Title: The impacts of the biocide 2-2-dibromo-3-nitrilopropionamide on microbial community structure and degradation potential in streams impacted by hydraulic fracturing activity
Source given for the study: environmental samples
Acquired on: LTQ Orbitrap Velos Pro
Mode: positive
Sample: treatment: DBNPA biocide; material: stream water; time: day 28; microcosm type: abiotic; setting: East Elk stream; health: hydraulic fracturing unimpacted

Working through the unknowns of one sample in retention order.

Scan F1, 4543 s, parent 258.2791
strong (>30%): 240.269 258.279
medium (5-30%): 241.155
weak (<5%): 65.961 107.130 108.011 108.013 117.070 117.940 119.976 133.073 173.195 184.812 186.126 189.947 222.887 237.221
No confident match or formula.

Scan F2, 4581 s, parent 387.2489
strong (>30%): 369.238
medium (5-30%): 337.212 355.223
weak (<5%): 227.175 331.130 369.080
Unknown.

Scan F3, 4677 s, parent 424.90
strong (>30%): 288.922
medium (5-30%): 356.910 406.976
Likely inorganic or metal-containing ion. Estimated probability 0.80.

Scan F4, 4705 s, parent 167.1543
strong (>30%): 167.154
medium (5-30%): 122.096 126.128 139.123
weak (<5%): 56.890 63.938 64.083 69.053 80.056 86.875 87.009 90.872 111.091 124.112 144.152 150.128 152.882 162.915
Unassigned.

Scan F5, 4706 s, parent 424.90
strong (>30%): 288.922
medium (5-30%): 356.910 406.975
Likely inorganic or metal-containing ion. Estimated probability 0.80.

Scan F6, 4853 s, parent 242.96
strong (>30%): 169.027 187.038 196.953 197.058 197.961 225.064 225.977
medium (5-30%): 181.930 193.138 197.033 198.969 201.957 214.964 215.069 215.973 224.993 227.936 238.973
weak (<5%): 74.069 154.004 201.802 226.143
Likely iron adduct ion: FeC4H10NO5Cl+. Estimated probability 0.73.

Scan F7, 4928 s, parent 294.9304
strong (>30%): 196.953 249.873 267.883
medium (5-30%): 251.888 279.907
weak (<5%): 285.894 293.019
Likely inorganic or metal-containing ion. Estimated probability 0.80.

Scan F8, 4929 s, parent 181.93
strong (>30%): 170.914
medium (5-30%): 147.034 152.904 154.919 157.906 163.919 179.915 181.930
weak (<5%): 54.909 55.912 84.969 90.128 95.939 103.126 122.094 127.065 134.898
Likely inorganic or metal-containing ion. Estimated probability 0.80.

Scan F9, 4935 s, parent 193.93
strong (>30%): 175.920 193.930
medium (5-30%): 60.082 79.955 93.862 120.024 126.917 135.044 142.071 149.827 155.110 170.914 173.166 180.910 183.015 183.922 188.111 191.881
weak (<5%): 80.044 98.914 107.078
No annotation.

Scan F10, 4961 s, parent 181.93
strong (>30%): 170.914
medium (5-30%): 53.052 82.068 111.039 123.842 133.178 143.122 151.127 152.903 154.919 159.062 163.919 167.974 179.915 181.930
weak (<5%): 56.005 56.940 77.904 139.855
Likely inorganic or metal-containing ion. Estimated probability 0.80.

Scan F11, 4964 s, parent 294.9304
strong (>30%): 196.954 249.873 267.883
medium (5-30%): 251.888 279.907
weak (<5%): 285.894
Likely inorganic or metal-containing ion. Estimated probability 0.80.

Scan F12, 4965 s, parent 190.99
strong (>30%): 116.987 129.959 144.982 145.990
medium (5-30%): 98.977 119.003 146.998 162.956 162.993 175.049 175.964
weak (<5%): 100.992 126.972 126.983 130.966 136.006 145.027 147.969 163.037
Likely inorganic or metal-containing ion. Estimated probability 0.80.

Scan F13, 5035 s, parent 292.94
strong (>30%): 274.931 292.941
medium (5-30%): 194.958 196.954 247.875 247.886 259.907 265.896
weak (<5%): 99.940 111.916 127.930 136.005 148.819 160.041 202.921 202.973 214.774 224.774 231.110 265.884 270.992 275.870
Likely inorganic or metal-containing ion. Estimated probability 0.80.

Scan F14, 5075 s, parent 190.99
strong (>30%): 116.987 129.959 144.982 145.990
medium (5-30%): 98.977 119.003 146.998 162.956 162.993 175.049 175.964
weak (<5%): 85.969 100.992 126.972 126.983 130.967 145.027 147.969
Likely inorganic or metal-containing ion. Estimated probability 0.80.

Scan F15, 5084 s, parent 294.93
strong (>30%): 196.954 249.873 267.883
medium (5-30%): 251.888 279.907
Likely inorganic or metal-containing ion. Estimated probability 0.80.

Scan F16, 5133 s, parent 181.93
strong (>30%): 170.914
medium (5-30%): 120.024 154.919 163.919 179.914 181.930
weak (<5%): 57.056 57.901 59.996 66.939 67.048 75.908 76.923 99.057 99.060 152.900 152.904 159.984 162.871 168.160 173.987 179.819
Likely inorganic or metal-containing ion. Estimated probability 0.80.

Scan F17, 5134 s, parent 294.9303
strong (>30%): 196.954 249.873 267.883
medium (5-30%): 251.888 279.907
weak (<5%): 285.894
Likely inorganic or metal-containing ion. Estimated probability 0.80.

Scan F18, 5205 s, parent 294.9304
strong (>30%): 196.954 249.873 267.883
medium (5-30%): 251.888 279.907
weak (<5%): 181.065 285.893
Likely inorganic or metal-containing ion. Estimated probability 0.80.

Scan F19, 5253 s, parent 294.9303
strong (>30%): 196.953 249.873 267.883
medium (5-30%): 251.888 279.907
Likely inorganic or metal-containing ion. Estimated probability 0.80.

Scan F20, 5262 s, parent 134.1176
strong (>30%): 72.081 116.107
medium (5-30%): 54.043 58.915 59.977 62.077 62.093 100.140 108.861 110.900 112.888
No annotation.

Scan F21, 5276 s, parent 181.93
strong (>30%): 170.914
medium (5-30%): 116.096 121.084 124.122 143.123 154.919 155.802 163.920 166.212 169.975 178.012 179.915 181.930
Likely inorganic or metal-containing ion. Estimated probability 0.80.

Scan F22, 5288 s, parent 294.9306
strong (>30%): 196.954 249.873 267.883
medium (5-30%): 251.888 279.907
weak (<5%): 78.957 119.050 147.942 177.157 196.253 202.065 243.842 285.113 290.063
Likely inorganic or metal-containing ion. Estimated probability 0.80.

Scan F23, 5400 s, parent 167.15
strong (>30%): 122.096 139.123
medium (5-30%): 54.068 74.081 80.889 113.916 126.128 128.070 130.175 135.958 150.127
Unknown.
